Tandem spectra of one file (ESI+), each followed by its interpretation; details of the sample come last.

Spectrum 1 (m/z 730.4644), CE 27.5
peak 730.465 I=3 <C38H69NO10P+ precursor>; peak 184.073 I=100 <C5H15NO4P+>; peak 125.000 I=21 <C2H6O4P+>; peak 104.107 I=2; peak 98.985 I=3; peak 86.097 I=31 <C5H12N+>; peak 71.074 I=4; peak 60.082 I=6 <C3H10N+>
Annotation: Probably PC 30:4;O2, C38H69NO10P, as [M]+. (p = 0.86).

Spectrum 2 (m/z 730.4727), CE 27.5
peak 533.383 I=100 <C32H53O6+>; peak 475.342 I=88 <C29H47O5+>; peak 307.226 I=33 <C19H31O3+>; peak 301.201 I=14 <C16H29O5+>; peak 184.074 I=14 <C9H12O4+•>; peak 133.101 I=20 <C10H13+>; peak 123.117 I=15 <C9H15+>; peak 121.101 I=26 <C9H13+>; peak 107.086 I=17 <C8H11+>; peak 105.070 I=17 <C8H9+>; peak 95.086 I=23 <C7H11+>; peak 93.070 I=50 <C7H9+>; peak 91.055 I=31 <C7H7+>; peak 81.070 I=92 <C6H9+>; peak 79.055 I=59 <C6H7+>; peak 71.050 I=18 <C4H7O+>; peak 67.055 I=64 <C5H7+>; peak 55.055 I=17 <C4H7+>
Annotation: Ion C38H68NO12+, likely [M+NH4]+ of C38H64O12; structure open. (p = 0.72).

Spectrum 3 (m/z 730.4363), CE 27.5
peak 515.336 I=81; peak 307.226 I=100 <C19H31O3+>; peak 283.154 I=88 <C15H23O5+>; peak 209.117 I=22 <C12H17O3+>; peak 145.101 I=27 <C11H13+>; peak 135.117 I=36 <C10H15+>; peak 133.101 I=25 <C10H13+>; peak 121.101 I=38 <C9H13+>; peak 119.086 I=24 <C9H11+>; peak 107.086 I=37 <C8H11+>; peak 105.070 I=29 <C8H9+>; peak 95.086 I=45 <C7H11+>; peak 93.070 I=82 <C7H9+>; peak 91.055 I=46 <C7H7+>; peak 81.070 I=62 <C6H9+>; peak 79.055 I=74 <C6H7+>; peak 67.055 I=76 <C5H7+>; peak 55.055 I=24 <C4H7+>
Annotation: Ion C37H64NO13+, likely [M+NH4]+ of C37H60O13; structure open. (p = 0.82).

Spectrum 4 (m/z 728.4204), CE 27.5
peak 531.331 I=83 <C31H47O7+>; peak 513.320 I=57; peak 321.206 I=58 <C19H29O4+>; peak 285.169 I=60; peak 267.159 I=37 <C15H23O4+>; peak 211.133 I=39 <C12H19O3+>; peak 149.096 I=69 <C10H13O+>; peak 133.101 I=29 <C10H13+>; peak 131.085 I=42 <C10H11+>; peak 107.049 I=33 <C7H7O+>; peak 97.065 I=51 <C6H9O+>; peak 93.070 I=49 <C7H9+>; peak 91.055 I=58 <C7H7+>; peak 81.070 I=47 <C6H9+>; peak 81.034 I=48 <C5H5O+>; peak 79.055 I=46 <C6H7+>; peak 69.071 I=100 <C5H9+>; peak 67.055 I=50 <C5H7+>
Annotation: Tentative composition C37H62NO13+. (p = 0.87).

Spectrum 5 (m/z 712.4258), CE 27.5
peak 515.336 I=74 <C31H47O6+>; peak 307.226 I=100 <C19H31O3+>; peak 283.154 I=51 <C15H23O5+>; peak 227.127 I=56 <C12H19O4+>; peak 163.112 I=42 <C11H15O+>; peak 145.101 I=23 <C11H13+>; peak 135.117 I=39 <C10H15+>; peak 121.101 I=24 <C9H13+>; peak 119.086 I=11 <C9H11+>; peak 107.086 I=24 <C8H11+>; peak 105.070 I=12 <C8H9+>; peak 95.086 I=38 <C7H11+>; peak 93.070 I=51 <C7H9+>; peak 91.055 I=16 <C7H7+>; peak 81.070 I=31 <C6H9+>; peak 79.055 I=41 <C6H7+>; peak 67.055 I=37 <C5H7+>; peak 55.055 I=13 <C4H7+>
Annotation: Ion C37H62NO12+, likely [M+NH4]+ of C37H58O12; structure open. (p = 0.85).

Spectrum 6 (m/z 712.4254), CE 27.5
peak 515.337 I=59 <C31H47O6+>; peak 307.226 I=91 <C19H31O3+>; peak 283.154 I=100 <C15H23O5+>; peak 233.190 I=22 <C16H25O+>; peak 215.179 I=23 <C16H23+>; peak 163.112 I=25 <C11H15O+>; peak 145.101 I=26 <C11H13+>; peak 135.117 I=31 <C10H15+>; peak 121.101 I=32 <C9H13+>; peak 107.086 I=31 <C8H11+>; peak 105.070 I=24 <C8H9+>; peak 95.086 I=34 <C7H11+>; peak 93.070 I=74 <C7H9+>; peak 91.055 I=33 <C7H7+>; peak 81.070 I=54 <C6H9+>; peak 79.055 I=58 <C6H7+>; peak 67.055 I=55 <C5H7+>; peak 55.055 I=26 <C4H7+>
Annotation: Ion C37H62NO12+, likely [M+NH4]+ of C37H58O12; structure open. (p = 0.85).

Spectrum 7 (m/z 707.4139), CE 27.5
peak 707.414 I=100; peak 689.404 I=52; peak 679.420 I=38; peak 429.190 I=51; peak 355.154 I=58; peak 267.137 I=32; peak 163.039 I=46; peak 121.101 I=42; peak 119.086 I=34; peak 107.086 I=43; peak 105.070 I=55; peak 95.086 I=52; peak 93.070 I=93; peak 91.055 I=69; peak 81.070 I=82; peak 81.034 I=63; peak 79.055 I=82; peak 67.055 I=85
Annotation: Losses from the precursor: H2O to 689.404, CO to 679.420. By mass alone: 121.101 C9H13+, 119.086 C9H11+, 107.086 C8H11+, 105.070 C8H9+, 95.086 C7H11+, 93.070 C7H9+, 91.055 C7H7+, 81.070 C6H9+, 81.034 C5H5O+, 79.055 C6H7+. No confident formula. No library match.

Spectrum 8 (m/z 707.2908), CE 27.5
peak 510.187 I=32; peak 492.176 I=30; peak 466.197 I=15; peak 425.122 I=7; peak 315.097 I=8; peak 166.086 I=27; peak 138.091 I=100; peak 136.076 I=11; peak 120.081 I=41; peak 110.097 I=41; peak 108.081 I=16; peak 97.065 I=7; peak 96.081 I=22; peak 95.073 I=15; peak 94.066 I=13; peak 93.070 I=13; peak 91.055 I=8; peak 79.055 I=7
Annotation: By mass alone: 138.091 C8H12NO+, 136.076 C8H10NO+, 120.081 C8H10N+, 110.097 C7H12N+, 108.081 C7H10N+, 97.065 C6H9O+, 96.081 C6H10N+, 94.066 C6H8N+, 93.070 C7H9+, 91.055 C7H7+, 79.055 C6H7+. No confident formula. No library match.

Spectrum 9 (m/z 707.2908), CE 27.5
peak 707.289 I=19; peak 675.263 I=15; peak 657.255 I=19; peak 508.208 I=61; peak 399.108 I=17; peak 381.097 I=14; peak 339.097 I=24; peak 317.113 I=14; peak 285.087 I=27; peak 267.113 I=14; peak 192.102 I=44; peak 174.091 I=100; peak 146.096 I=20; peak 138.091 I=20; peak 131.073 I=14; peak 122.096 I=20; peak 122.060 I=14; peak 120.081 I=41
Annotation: By mass alone: 146.096 C10H12N+, 138.091 C8H12NO+, 122.096 C8H12N+, 122.060 C7H8NO+, 120.081 C8H10N+. No confident formula. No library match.

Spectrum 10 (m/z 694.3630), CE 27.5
peak 447.237 I=100; peak 429.227 I=32; peak 355.190 I=21 <C22H27O4+>; peak 283.154 I=14 <C15H23O5+>; peak 267.159 I=15 <C15H23O4+>; peak 255.122 I=14 <C13H19O5+>; peak 239.128 I=21 <C13H19O4+>; peak 135.080 I=24 <C9H11O+>; peak 119.086 I=18 <C9H11+>; peak 117.070 I=18 <C9H9+>; peak 107.086 I=15 <C8H11+>; peak 95.050 I=13 <C6H7O+>; peak 93.070 I=20 <C7H9+>; peak 91.055 I=33 <C7H7+>; peak 81.070 I=15 <C6H9+>; peak 81.034 I=75 <C5H5O+>; peak 79.055 I=26 <C6H7+>; peak 67.055 I=18 <C5H7+>
Annotation: Ion C32H56NO15+, likely [M+NH4]+ of C32H52O15; structure open. (p = 0.76).

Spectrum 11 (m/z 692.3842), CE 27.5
peak 495.295 I=75 <C27H43O8+>; peak 477.284 I=27; peak 459.274 I=20; peak 285.169 I=96 <C15H25O5+>; peak 267.159 I=42 <C15H23O4+>; peak 211.133 I=100 <C12H19O3+>; peak 193.122 I=62 <C12H17O2+>; peak 175.112 I=20 <C12H15O+>; peak 147.117 I=20 <C11H15+>; peak 105.070 I=28 <C8H9+>; peak 95.050 I=31 <C6H7O+>; peak 91.055 I=36 <C7H7+>; peak 85.029 I=35 <C4H5O2+>; peak 83.086 I=32 <C6H11+>; peak 81.070 I=28 <C6H9+>; peak 81.034 I=78 <C5H5O+>; peak 79.055 I=29 <C6H7+>; peak 67.055 I=23 <C5H7+>
Annotation: Tentatively the lipid MGDG 24:4;O4 (C33H54O14, [M+NH4]+). (p = 0.56).

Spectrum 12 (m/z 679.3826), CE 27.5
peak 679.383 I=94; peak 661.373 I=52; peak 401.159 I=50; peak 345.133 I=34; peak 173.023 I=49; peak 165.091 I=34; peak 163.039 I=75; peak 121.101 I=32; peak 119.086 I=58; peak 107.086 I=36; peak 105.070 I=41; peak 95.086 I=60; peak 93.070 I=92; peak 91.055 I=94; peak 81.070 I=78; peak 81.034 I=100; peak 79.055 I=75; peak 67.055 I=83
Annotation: Losses from the precursor: H2O to 661.373. Ranked ion formulas (unconfirmed): C40H55O9+ (94% of fragment height). Top candidate: [M+H]+ of C40H54O9. If C40H55O9+: main product ions: 661.373 C40H53O8+, 401.159 C22H25O7+, 345.133 C19H21O6+, 165.091 C10H13O2+, 163.039 C9H7O3+, 121.101 C9H13+, 119.086 C9H11+, 107.086 C8H11+, 105.070 C8H9+, 95.086 C7H11+, 93.070 C7H9+, 91.055 C7H7+, 81.070 C6H9+, 81.034 C5H5O+, 79.055 C6H7+, 67.055 C5H7+. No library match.

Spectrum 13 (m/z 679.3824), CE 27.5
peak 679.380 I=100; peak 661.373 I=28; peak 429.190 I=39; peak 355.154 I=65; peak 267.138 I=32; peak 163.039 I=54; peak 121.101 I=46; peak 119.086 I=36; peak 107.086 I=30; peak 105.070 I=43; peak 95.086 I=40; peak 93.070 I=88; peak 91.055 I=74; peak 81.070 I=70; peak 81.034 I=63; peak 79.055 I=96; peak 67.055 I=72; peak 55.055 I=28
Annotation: Losses from the precursor: H2O to 661.373. Ranked ion formulas (unconfirmed): C40H55O9+ (90% of fragment height); C33H60O12P+ (90% of fragment height). Top candidate: [M+H]+ of C40H54O9. If C40H55O9+: fragment formulas: 661.373 C40H53O8+, 429.190 C24H29O7+, 355.154 C21H23O5+, 267.138 C18H19O2+, 163.039 C9H7O3+, 121.101 C9H13+, 119.086 C9H11+, 107.086 C8H11+, 105.070 C8H9+, 95.086 C7H11+, 93.070 C7H9+, 91.055 C7H7+, 81.070 C6H9+, 81.034 C5H5O+, 79.055 C6H7+, 67.055 C5H7+, 55.055 C4H7+. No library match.

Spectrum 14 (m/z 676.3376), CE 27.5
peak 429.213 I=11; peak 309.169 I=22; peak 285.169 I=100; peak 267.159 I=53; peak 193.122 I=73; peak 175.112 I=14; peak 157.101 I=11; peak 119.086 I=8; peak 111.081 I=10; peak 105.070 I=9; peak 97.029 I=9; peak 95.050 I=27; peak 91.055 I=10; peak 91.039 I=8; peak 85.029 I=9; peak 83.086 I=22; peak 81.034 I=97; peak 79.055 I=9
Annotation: Ranked ion formulas (unconfirmed): C28H54NO17+ (93% of fragment height). If C28H54NO17+: fragments: 309.169 C17H25O5+, 285.169 C15H25O5+, 267.159 C15H23O4+, 193.122 C12H17O2+, 175.112 C12H15O+, 157.101 C12H13+, 119.086 C9H11+, 111.081 C7H11O+, 105.070 C8H9+, 97.029 C5H5O2+, 95.050 C6H7O+, 91.055 C7H7+, 91.039 C3H7O3+, 85.029 C4H5O2+, 83.086 C6H11+, 81.034 C5H5O+, 79.055 C6H7+. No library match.

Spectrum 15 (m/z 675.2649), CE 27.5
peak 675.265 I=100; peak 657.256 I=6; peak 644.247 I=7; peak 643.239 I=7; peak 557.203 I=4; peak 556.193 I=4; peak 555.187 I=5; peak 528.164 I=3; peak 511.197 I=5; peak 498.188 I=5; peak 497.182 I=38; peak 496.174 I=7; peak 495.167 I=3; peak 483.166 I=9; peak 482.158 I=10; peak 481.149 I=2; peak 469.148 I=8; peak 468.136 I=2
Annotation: Losses from the precursor: H2O to 657.256, CH4O to 643.239. Ranked ion formulas (unconfirmed): C35H39N4O10+ (100% of fragment height). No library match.

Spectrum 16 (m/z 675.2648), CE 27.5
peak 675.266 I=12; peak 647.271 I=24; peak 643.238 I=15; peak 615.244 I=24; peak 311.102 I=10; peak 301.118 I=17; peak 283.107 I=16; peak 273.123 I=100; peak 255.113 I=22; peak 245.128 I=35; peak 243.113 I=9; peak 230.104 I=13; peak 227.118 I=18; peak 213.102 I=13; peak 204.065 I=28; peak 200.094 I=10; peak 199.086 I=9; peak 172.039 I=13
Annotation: Losses from the precursor: CO to 647.271, C2H4O2 to 615.244. No confident formula. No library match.

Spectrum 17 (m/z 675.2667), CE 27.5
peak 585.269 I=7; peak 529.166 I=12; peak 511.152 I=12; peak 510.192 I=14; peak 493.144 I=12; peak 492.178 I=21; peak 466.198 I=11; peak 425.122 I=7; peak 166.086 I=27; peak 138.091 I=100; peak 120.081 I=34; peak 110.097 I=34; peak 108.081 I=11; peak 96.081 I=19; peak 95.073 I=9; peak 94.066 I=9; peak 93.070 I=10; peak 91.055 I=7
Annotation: By mass alone: 138.091 C8H12NO+, 120.081 C8H10N+, 110.097 C7H12N+, 108.081 C7H10N+, 96.081 C6H10N+, 94.066 C6H8N+, 93.070 C7H9+, 91.055 C7H7+. Ranked ion formulas (unconfirmed): C38H40N2NaO8+ (93% of fragment height). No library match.

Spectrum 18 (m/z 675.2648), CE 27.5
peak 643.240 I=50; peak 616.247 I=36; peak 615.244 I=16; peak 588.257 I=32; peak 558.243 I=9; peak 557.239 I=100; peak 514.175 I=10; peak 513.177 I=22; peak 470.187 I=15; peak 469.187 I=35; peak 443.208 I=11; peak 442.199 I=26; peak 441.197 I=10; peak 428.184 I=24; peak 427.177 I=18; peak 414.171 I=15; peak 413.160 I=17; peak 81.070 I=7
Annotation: Losses from the precursor: CH4O to 643.240, C2H4O2 to 615.244. By mass alone: 81.070 C6H9+. No confident formula. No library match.

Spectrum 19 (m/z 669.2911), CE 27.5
peak 669.291 I=100 <C37H41N4O8+ precursor>; peak 609.270 I=15 <C35H37N4O6+ (C2H4O2 lost)>; peak 581.278 I=4 <C34H37N4O5+ (C3H4O3 lost)>; peak 549.249 I=20; peak 521.257 I=11 <C34H35NO4+•>; peak 463.211 I=4 <C28H31O6+>; peak 462.202 I=4 <C26H28N3O5+>; peak 449.195 I=7; peak 447.222 I=2; peak 435.218 I=9; peak 434.213 I=4 <C30H28NO2+>; peak 433.210 I=5 <C21H29N4O6+>; peak 421.201 I=5 <C26H29O5+>; peak 420.194 I=2; peak 419.183 I=4 <C21H27N2O7+>; peak 407.226 I=5; peak 405.171 I=2; peak 391.193 I=2 <C26H23N4+>
Annotation: Tentative composition C37H41N4O8+. (p = 0.70).

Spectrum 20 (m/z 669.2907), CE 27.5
peak 637.267 I=11 <C36H37N4O7+ (CH4O lost)>; peak 620.255 I=4; peak 619.254 I=78 <C36H35N4O6+ (CH6O2 lost)>; peak 587.229 I=100 <C35H31N4O5+ (C2H10O3 lost)>; peak 559.232 I=5; peak 555.202 I=4 <C33H31O8+>; peak 545.214 I=5; peak 543.240 I=16 <C34H31N4O3+>; peak 528.212 I=5; peak 527.207 I=26 <C32H31O7+>; peak 517.224 I=13; peak 503.207 I=6; peak 500.221 I=5; peak 499.212 I=11 <C31H31O6+>; peak 489.228 I=4; peak 485.194 I=5 <C25H29N2O8+>; peak 469.166 I=6 <C29H25O6+>; peak 457.201 I=5 <C29H29O5+>
Annotation: Tentative composition C37H41N4O8+. Likely class: Tetrapyrroles and derivatives. (p = 0.68).

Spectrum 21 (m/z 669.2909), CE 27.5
peak 669.291 I=100 <C37H41N4O8+ precursor>; peak 609.270 I=16 <C35H37N4O6+ (C2H4O2 lost)>; peak 549.251 I=5; peak 523.230 I=4 <C28H33N3O7+•>; peak 522.225 I=4 <C28H32N3O7+>; peak 521.261 I=8; peak 509.211 I=2; peak 493.226 I=2 <C32H31NO4+•>; peak 463.211 I=4 <C28H31O6+>; peak 449.196 I=7 <C27H29O6+>; peak 435.219 I=6 <C28H27N4O+>; peak 434.212 I=5 <C30H28NO2+>; peak 433.203 I=13 <C28H25N4O+>; peak 421.201 I=4 <C26H29O5+>; peak 420.191 I=2 <C21H28N2O7+•>; peak 419.183 I=4 <C21H27N2O7+>; peak 407.226 I=5; peak 405.165 I=2 <C20H25N2O7+>
Annotation: Tentative composition C37H41N4O8+. (p = 0.70).

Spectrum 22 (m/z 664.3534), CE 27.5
peak 467.264 I=100 <C25H39O8+>; peak 449.253 I=46; peak 431.242 I=31; peak 285.169 I=42 <C15H25O5+>; peak 257.138 I=51 <C13H21O5+>; peak 211.133 I=48 <C12H19O3+>; peak 193.122 I=36 <C12H17O2+>; peak 165.091 I=35 <C10H13O2+>; peak 137.096 I=40 <C9H13O+>; peak 119.086 I=87 <C9H11+>; peak 95.086 I=31 <C7H11+>; peak 93.070 I=44 <C7H9+>; peak 91.055 I=82 <C7H7+>; peak 85.029 I=42 <C4H5O2+>; peak 81.070 I=28 <C6H9+>; peak 81.034 I=95 <C5H5O+>; peak 79.055 I=39 <C6H7+>; peak 67.055 I=44 <C5H7+>
Annotation: Tentatively the lipid MGDG 22:4;O4 (C31H50O14, [M+NH4]+). (p = 0.73).

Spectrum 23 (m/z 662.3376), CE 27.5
peak 465.248 I=100 <C25H37O8+>; peak 447.237 I=42; peak 283.154 I=64 <C15H23O5+>; peak 257.138 I=72 <C13H21O5+>; peak 239.128 I=48 <C13H19O4+>; peak 227.128 I=67 <C12H19O4+>; peak 165.091 I=25 <C10H13O2+>; peak 163.112 I=51 <C11H15O+>; peak 137.096 I=29 <C9H13O+>; peak 135.117 I=36 <C10H15+>; peak 119.086 I=75 <C9H11+>; peak 107.086 I=24 <C8H11+>; peak 95.086 I=43 <C7H11+>; peak 93.070 I=50 <C7H9+>; peak 91.055 I=68 <C7H7+>; peak 81.034 I=44 <C5H5O+>; peak 79.055 I=29 <C6H7+>; peak 67.055 I=29 <C5H7+>
Annotation: Tentative composition C31H52NO14+. (p = 0.76).

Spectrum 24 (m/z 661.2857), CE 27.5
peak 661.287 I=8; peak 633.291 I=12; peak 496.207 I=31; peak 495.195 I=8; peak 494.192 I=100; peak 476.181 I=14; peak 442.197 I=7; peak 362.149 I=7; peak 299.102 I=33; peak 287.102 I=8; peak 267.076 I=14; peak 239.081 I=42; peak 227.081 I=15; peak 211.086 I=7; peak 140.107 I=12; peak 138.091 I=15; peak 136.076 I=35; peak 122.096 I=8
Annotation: Losses from the precursor: CO to 633.291. By mass alone: 140.107 C8H14NO+, 138.091 C8H12NO+, 136.076 C8H10NO+, 122.096 C8H12N+. No confident formula. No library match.

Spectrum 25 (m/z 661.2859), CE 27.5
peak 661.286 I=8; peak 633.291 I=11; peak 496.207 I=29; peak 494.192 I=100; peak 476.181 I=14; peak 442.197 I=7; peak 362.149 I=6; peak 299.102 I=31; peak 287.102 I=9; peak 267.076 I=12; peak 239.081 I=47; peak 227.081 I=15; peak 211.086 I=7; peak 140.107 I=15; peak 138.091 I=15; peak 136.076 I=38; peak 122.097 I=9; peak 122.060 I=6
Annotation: Losses from the precursor: CO to 633.291. By mass alone: 140.107 C8H14NO+, 138.091 C8H12NO+, 136.076 C8H10NO+, 122.097 C8H12N+, 122.060 C7H8NO+. No confident formula. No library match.

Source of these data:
Source given for the study: Oenanthe javanica
Instrument: Q Exactive
Dataset: Reference metabolome of Oenanthe javanica, several tissues, redundant spectra removed
